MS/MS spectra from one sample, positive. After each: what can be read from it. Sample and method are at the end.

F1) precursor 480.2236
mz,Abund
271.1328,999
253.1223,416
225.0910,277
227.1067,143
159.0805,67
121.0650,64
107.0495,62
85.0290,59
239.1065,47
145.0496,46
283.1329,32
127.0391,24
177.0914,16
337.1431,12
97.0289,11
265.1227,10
Ion C24H34NO9+, likely [M+NH4]+ of C24H30O9; structure open. (p = 0.86). RT = 4.5 min.
Possible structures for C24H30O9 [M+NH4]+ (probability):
9% OCCCc1ccc2c(c1)C(CO)C(c1ccc(OC3OC(CO)C(O)C(O)C3O)cc1)O2
5% OCCCc1ccc2c(c1)C(COC1OC(CO)C(O)C(O)C1O)C(c1ccc(O)cc1)O2 (in silico)
86% something else

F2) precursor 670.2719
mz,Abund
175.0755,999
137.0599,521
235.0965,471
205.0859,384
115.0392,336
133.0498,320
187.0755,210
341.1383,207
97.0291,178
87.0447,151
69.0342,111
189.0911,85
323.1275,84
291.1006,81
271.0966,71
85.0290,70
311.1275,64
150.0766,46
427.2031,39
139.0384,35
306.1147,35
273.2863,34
[M+NH4]+ of C31H40O15; a weak lead is COc1cc(C2OCC3C(c4ccc(OC5OC(COC6OCC(O)(CO)C6O)C(O)C(O)C5O)c(OC)c4)OCC23)ccc1O or something close to it. Likely class: Lignan glycosides. (p = 0.52). RT = 4.5 min.
Possible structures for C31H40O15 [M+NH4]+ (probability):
24% COc1cc(C2OCC3C(c4ccc(OC5OCC(O)(CO)C5O)c(OC)c4)OCC23)ccc1OC1OC(CO)C(O)C(O)C1O
6% COc1cc(C2OCC3C(c4ccc(OC5OC(COC6OCC(O)(CO)C6O)C(O)C(O)C5O)c(OC)c4)OCC23)ccc1O
5% COc1cc(C2OCC3C(c4ccc(OC5OC(CO)C(O)C(O)C5OC5OCC(O)(CO)C5O)c(OC)c4)OCC23)ccc1O
65% something else

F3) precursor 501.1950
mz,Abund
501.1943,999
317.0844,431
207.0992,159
Ion C21H34NaO12+, likely [M+Na]+ of C21H34O12; structure open. (p = 0.99). RT = 4.5 min.
Possible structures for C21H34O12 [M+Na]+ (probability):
16% CC(C)(O)C1CC=C(C(=O)OC2OC(COC3OCC(O)C(O)C3O)C(O)C(O)C2O)CC1
84% something else

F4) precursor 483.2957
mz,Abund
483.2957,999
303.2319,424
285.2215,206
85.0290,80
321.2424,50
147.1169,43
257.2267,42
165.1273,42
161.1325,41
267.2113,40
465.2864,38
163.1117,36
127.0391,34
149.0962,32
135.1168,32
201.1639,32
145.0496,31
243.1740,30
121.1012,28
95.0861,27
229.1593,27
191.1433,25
Neutral losses: C6H10O5 to 321.2424, C6H12O6 to 303.2319. Fragment formulas: 303.2319 C20H31O2+, 285.2215 C20H29O+. Ion C26H43O8+, likely [M+H]+ of C26H42O8; structure open. Likely class: Prenol lipids. (p = 0.84). RT = 4.6 min

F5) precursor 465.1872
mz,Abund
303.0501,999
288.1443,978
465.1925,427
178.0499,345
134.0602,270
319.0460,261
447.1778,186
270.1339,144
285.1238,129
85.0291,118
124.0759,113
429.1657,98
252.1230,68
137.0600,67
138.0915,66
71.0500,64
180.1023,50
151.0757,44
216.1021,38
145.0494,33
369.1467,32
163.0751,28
Neutral losses: H2O to 447.1778, C6H12O6 to 285.1238. Tentative composition C25H30NaO7+. Another ion of the same compound would help confirm this. Some main peaks are unassigned, so the spectrum may be mixed. RT = 4.6 min

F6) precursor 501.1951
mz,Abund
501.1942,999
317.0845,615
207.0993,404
Composition C21H34NaO12+; not identified further. (p = 0.91). RT = 4.6 min

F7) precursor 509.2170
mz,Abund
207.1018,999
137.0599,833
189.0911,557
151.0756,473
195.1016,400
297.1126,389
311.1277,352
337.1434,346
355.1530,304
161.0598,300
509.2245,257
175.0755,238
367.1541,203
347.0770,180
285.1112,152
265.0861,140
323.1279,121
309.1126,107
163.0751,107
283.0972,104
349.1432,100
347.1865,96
Fragment formulas: 207.1018 C12H15O3+, 137.0599 C8H9O2+. Ion C29H33O8+, likely [M+H]+ of C29H32O8; structure open. (p = 0.84). RT = 4.7 min

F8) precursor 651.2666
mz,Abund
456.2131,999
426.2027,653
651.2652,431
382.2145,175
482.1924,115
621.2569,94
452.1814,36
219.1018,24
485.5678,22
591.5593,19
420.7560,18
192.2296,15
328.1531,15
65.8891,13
Tentative composition C33H39N4O10+. This scan alone may not settle the call. (p = 0.72). RT = 4.7 min

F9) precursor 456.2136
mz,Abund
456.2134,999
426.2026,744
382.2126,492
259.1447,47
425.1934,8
Neutral losses: CH2O to 426.2026, C2H2O3 to 382.2126. Tentative composition C24H30N3O6+. This scan alone may not settle the call. (p = 0.88). RT = 4.7 min

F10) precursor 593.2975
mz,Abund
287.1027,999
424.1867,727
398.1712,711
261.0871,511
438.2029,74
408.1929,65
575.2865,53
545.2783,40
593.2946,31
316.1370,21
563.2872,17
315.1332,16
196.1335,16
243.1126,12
Tentative composition C32H41N4O7+. (p = 0.50). RT = 4.8 min

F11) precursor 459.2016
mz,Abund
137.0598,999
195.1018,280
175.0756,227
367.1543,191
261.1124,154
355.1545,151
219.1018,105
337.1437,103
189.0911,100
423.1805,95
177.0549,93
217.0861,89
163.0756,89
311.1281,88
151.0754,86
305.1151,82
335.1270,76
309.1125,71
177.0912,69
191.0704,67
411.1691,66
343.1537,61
Tentative composition C25H31O8+. (p = 0.86). RT = 4.8 min

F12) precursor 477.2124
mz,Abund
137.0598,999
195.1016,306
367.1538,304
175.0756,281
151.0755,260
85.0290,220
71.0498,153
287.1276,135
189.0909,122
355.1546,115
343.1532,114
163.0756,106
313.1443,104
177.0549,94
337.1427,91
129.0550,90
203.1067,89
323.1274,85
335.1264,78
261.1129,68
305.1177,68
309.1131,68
Fragments: 367.1538 C22H23O5+, 195.1016 C11H15O3+, 175.0756 C11H11O2+, 137.0598 C8H9O2+. Ion C25H33O9+, likely [M+H]+ of C25H32O9; structure open. (p = 0.85). RT = 4.8 min

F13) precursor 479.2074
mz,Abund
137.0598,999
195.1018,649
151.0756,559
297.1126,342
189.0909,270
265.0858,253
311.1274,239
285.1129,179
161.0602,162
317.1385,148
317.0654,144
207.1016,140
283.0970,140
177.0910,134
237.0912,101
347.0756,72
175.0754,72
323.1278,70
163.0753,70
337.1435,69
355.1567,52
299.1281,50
Tentative composition C28H31O7+. (p = 0.81). RT = 4.9 min

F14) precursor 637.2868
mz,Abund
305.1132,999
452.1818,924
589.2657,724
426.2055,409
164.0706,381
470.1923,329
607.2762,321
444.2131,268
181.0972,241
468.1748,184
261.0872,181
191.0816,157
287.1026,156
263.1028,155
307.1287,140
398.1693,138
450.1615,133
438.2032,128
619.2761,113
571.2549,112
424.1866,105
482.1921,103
Neutral losses: H2O to 619.2761, CH2O to 607.2762. Tentative formulas, best first: C33H41N4O9+ (score 0.14, explains 100%). RT = 4.9 min

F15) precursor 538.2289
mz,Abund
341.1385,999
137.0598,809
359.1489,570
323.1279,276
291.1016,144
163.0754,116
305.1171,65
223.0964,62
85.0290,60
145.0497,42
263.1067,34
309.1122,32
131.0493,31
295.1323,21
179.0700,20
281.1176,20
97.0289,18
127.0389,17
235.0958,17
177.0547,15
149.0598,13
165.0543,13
[M+NH4]+ of C26H32O11; a weak lead is Matairesinoside, COc1cc(CC2COC(=O)C2Cc2ccc(OC3OC(CO)C(O)C(O)C3O)c(OC)c2)ccc1O or something close to it. Likely class: Lignan glycosides. (p = 0.53). RT = 5.0 min.
Possible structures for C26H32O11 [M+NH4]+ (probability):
53% Matairesinoside, COc1cc(CC2COC(=O)C2Cc2ccc(OC3OC(CO)C(O)C(O)C3O)c(OC)c2)ccc1O
8% Styraxlignolide d, COc1cc(CC2C(=O)OCC2Cc2ccc(OC3OC(CO)C(O)C(O)C3O)c(OC)c2)ccc1O
39% something else

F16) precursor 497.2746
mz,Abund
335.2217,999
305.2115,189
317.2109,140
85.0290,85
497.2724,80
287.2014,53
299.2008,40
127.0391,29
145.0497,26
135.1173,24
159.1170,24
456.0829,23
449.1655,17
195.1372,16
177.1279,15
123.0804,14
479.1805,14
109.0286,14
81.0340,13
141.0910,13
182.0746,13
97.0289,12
Neutral losses: C6H10O5 to 335.2217, C6H12O6 to 317.2109. Peaks explained: 335.2217 C20H31O4+, 317.2109 C20H29O3+, 305.2115 C19H29O3+, 85.0290 C4H5O2+. Ion C26H41O9+, likely [M+H]+ of C26H40O9; structure open. (p = 0.82). RT = 5.0 min.
Possible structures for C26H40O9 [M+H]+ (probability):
16% Virescenoside V, C=CC1(C)C=C2C(=O)CC3C(C)(CC(O)C(O)C3(C)COC3OC(CO)C(O)C(O)C3O)C2CC1
8% Virescenoside M, C=CC1(C)CCC2=C(C1)C(=O)CC1C2(C)CC(O)C(O)C1(C)COC1OC(CO)C(O)C(O)C1O
76% something else

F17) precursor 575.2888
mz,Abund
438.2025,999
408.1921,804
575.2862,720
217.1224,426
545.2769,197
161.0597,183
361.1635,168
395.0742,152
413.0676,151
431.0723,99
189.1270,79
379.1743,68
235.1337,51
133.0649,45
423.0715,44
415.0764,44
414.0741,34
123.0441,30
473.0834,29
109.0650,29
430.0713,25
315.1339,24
Neutral losses: CH2O to 545.2769. Tentative composition C32H39N4O6+. (p = 0.63). RT = 5.0 min

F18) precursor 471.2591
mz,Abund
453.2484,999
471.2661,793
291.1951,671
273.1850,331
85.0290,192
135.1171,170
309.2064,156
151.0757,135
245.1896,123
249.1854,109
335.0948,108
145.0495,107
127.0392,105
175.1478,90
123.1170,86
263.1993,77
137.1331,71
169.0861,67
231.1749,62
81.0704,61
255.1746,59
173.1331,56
Neutral losses: H2O to 453.2484, C6H10O5 to 309.2064, C6H12O6 to 291.1951. Tentative formulas, best first: C24H39O9+ (score 0.89, explains 92%); C25H35N4O5+ (score 0.08, explains 96%). If C24H39O9+: fragment formulas: 453.2484 C24H37O8+, 291.1951 C18H27O3+, 273.1850 C18H25O2+, 85.0290 C4H5O2+. RT = 5.0 min

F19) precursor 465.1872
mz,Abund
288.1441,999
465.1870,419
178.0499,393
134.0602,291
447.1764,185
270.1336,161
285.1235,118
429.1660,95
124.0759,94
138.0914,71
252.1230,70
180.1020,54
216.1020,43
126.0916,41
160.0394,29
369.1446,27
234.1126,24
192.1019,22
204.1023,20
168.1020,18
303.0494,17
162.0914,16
Neutral losses: H2O to 447.1764, C6H12O6 to 285.1235. Tentative composition C22H29N2O9+. This scan alone may not settle the call. (p = 0.75). RT = 5.0 min

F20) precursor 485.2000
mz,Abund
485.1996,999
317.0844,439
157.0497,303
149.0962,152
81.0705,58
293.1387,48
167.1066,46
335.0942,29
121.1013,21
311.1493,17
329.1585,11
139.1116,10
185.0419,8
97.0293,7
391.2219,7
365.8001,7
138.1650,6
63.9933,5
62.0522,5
Tentative composition C23H33O11+. Another ion of the same compound would help confirm this. (p = 0.57). RT = 5.1 min

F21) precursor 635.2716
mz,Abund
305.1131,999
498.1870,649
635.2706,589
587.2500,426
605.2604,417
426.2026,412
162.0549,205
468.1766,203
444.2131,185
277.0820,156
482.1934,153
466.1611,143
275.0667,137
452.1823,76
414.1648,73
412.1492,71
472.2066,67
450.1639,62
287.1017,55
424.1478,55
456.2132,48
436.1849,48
Neutral losses: CH2O to 605.2604. Tentative composition C33H39N4O9+. This scan alone may not settle the call. (p = 0.71). RT = 5.1 min

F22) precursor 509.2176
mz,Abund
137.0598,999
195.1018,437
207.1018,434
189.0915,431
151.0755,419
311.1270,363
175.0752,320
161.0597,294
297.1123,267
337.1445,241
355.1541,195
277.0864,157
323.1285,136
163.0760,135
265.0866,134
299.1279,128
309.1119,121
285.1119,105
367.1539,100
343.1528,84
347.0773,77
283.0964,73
Peaks explained: 311.1270 C19H19O4+, 207.1018 C12H15O3+, 195.1018 C11H15O3+, 189.0915 C12H13O2+, 151.0755 C9H11O2+, 137.0598 C8H9O2+. Ion C29H33O8+, likely [M+H]+ of C29H32O8; structure open. (p = 0.85). RT = 5.2 min

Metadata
Species: Juniperus horizontalis
Instrument: Orbitrap Fusion
Material: stem
Setting: botanical garden, adult live plants
Title: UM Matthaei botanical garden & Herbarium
